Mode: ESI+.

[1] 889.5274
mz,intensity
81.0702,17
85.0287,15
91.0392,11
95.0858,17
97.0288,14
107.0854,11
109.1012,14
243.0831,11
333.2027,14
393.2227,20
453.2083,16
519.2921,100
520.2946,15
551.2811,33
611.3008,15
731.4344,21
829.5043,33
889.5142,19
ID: Small ions: 109.1012 C8H13+, 107.0854 C8H11+, 97.0288 C5H5O2+, 95.0858 C7H11+, 91.0392 C3H7O3+, 85.0287 C4H5O2+, 81.0702 C6H9+. No confident formula. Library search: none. Eluted at 7.2 min.

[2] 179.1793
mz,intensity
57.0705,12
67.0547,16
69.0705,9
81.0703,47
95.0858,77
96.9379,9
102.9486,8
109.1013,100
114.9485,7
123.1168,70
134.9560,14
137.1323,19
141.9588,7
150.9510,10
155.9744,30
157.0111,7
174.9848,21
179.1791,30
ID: Small ions: 137.1323 C10H17+, 123.1168 C9H15+, 109.1013 C8H13+, 95.0858 C7H11+, 81.0703 C6H9+, 69.0705 C5H9+, 67.0547 C5H7+, 57.0705 C4H9+. No confident formula. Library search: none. Eluted at 4.6 min.

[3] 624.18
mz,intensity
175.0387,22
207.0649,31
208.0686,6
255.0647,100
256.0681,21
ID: Composition C32H31O13+; not identified further. Likely class: Isoflavonoids. The selected precursor is its M+1 isotope peak. Eluted at 3.4 min.

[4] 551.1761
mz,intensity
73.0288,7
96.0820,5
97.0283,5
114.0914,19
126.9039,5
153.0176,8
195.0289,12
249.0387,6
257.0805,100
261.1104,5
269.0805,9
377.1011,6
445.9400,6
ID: Small ions: 114.0914 C6H12NO+, 97.0283 C5H5O2+, 73.0288 C3H5O2+. No confident formula. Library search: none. Eluted at 2.8 min.

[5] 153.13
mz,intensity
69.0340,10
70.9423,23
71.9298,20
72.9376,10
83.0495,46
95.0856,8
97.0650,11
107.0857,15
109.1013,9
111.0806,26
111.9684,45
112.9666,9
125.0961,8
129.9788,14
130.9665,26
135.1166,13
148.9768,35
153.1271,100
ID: No confident formula. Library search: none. Eluted at 3.8 min.

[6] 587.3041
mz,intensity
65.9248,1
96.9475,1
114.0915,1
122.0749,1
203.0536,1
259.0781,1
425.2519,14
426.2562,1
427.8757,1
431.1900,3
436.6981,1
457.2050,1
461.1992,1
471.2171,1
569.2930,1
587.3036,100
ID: Small ions: 114.0915 C6H12NO+. No confident formula. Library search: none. Eluted at 3.1 min.

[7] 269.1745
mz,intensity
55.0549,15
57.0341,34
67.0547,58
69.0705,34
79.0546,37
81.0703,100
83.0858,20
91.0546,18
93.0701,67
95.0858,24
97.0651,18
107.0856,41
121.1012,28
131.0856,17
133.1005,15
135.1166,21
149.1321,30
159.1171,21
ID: Small ions: 149.1321 C11H17+, 107.0856 C8H11+, 97.0651 C6H9O+, 95.0858 C7H11+, 93.0701 C7H9+, 91.0546 C7H7+, 83.0858 C6H11+, 81.0703 C6H9+, 79.0546 C6H7+, 69.0705 C5H9+, 67.0547 C5H7+, 57.0341 C3H5O+, 55.0549 C4H7+. No confident formula. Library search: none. Eluted at 3.8 min.

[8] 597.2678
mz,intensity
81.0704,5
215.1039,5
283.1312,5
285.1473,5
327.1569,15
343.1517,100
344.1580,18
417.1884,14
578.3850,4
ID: No confident formula. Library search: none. Eluted at 5.3 min.

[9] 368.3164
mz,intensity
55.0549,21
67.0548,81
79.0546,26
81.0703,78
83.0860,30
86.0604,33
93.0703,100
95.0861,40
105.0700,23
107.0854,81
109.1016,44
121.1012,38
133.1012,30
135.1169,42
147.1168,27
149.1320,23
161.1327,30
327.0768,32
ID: Small ions: 161.1327 C12H17+, 149.1320 C11H17+, 147.1168 C11H15+, 109.1016 C8H13+, 107.0854 C8H11+, 105.0700 C8H9+, 95.0861 C7H11+, 93.0703 C7H9+, 86.0604 C4H8NO+, 83.0860 C6H11+, 81.0703 C6H9+, 79.0546 C6H7+, 67.0548 C5H7+, 55.0549 C4H7+. No confident formula. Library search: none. Eluted at 6.6 min.

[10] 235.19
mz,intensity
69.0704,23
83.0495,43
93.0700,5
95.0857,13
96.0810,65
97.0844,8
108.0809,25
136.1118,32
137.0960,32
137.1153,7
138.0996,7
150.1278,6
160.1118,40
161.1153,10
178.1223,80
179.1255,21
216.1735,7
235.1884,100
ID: Small ions: 160.1118 C11H14N+, 150.1278 C10H16N+, 136.1118 C9H14N+, 108.0809 C7H10N+, 96.0810 C6H10N+. No confident formula. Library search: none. Eluted at 2.0 min.

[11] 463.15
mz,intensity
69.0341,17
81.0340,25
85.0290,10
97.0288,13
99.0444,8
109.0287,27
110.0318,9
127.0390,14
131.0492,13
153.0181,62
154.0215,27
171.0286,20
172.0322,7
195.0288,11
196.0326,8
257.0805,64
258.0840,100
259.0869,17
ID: Small ions: 127.0390 C6H7O3+, 109.0287 C6H5O2+, 99.0444 C5H7O2+, 97.0288 C5H5O2+, 85.0290 C4H5O2+, 81.0340 C5H5O+, 69.0341 C4H5O+. No confident formula. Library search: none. Eluted at 3.7 min.

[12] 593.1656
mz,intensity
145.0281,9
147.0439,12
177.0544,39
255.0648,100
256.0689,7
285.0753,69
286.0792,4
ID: No confident formula. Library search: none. Eluted at 3.6 min.

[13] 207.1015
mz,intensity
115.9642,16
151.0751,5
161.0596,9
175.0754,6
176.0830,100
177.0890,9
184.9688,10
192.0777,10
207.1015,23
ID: No confident formula. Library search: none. Eluted at 3.9 min.

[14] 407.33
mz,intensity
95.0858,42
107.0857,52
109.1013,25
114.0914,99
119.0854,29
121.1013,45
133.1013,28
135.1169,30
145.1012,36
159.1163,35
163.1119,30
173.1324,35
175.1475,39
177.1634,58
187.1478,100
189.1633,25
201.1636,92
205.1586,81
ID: Small ions: 173.1324 C13H17+, 163.1119 C11H15O+, 145.1012 C11H13+, 119.0854 C9H11+, 114.0914 C6H12NO+, 109.1013 C8H13+, 107.0857 C8H11+, 95.0858 C7H11+. No confident formula. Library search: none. Eluted at 2.8 min.

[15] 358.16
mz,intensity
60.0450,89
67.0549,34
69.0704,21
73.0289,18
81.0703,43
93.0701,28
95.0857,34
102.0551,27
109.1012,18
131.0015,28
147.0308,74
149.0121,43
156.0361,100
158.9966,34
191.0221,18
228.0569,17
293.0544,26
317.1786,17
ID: Small ions: 109.1012 C8H13+, 102.0551 C4H8NO2+, 95.0857 C7H11+, 93.0701 C7H9+, 81.0703 C6H9+, 73.0289 C3H5O2+, 69.0704 C5H9+, 67.0549 C5H7+, 60.0450 C2H6NO+. No confident formula. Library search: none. Eluted at 5.1 min.

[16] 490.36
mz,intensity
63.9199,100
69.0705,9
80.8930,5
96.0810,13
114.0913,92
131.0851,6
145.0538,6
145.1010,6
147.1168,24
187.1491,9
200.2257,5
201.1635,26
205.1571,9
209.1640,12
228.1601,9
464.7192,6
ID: Small ions: 147.1168 C11H15+, 145.1010 C11H13+, 131.0851 C10H11+, 114.0913 C6H12NO+, 96.0810 C6H10N+, 69.0705 C5H9+. No confident formula. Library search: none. Eluted at 2.8 min.

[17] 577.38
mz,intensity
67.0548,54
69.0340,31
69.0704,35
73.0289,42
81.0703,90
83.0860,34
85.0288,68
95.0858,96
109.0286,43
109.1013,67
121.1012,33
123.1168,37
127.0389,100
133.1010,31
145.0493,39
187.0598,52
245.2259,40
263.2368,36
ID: Small ions: 127.0389 C6H7O3+, 123.1168 C9H15+, 109.1013 C8H13+, 109.0286 C6H5O2+, 95.0858 C7H11+, 85.0288 C4H5O2+, 83.0860 C6H11+, 81.0703 C6H9+, 73.0289 C3H5O2+, 69.0704 C5H9+, 69.0340 C4H5O+, 67.0548 C5H7+. No confident formula. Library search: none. Eluted at 6.6 min.

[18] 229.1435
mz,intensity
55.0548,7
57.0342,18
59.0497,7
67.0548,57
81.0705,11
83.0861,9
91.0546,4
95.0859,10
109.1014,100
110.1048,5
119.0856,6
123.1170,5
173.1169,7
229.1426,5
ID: Small ions: 123.1170 C9H15+, 109.1014 C8H13+, 95.0859 C7H11+, 83.0861 C6H11+, 81.0705 C6H9+, 67.0548 C5H7+, 59.0497 C3H7O+, 57.0342 C3H5O+, 55.0548 C4H7+. No confident formula. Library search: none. Eluted at 4.5 min.

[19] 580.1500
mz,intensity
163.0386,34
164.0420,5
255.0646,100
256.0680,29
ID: No confident formula. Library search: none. Eluted at 3.3 min.

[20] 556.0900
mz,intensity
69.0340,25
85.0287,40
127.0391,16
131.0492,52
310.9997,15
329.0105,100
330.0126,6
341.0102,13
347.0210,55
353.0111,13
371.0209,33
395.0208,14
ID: Small ions: 127.0391 C6H7O3+, 85.0287 C4H5O2+, 69.0340 C4H5O+. No confident formula. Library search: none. Eluted at 3.7 min.

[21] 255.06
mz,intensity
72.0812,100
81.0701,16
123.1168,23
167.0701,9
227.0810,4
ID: Small ions: 72.0812 C4H10N+. No confident formula. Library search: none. Eluted at 2.8 min.

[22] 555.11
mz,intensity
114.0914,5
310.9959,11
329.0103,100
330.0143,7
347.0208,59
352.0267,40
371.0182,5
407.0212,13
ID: No confident formula. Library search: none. Eluted at 3.0 min.

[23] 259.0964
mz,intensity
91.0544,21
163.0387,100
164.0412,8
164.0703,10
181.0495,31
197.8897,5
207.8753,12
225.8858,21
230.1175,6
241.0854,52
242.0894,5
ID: Small ions: 91.0544 C7H7+. No confident formula. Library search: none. Eluted at 3.0 min.

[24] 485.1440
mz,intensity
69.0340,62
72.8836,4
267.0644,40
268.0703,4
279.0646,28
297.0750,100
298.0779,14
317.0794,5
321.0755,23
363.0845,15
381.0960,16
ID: Small ions: 69.0340 C4H5O+. No confident formula. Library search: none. Eluted at 3.4 min.

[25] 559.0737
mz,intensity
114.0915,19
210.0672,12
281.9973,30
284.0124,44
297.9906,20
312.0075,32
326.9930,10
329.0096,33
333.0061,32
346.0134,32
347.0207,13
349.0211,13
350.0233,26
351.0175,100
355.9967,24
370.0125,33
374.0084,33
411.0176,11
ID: Small ions: 114.0915 C6H12NO+. No confident formula. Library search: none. Eluted at 3.1 min.

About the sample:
Organism: Euphorbiaceae
Mass spectrometer: Q-Exactive Plus
Preparation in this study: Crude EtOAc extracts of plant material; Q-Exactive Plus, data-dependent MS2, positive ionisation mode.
Method: Q-Exactive Plus, ddMS2, positive mode
Material: plant crude extract
Extract: ethyl acetate
Setting: New Caledonia
Data set: New Caledonian Euphorbiaceae part1
Accession: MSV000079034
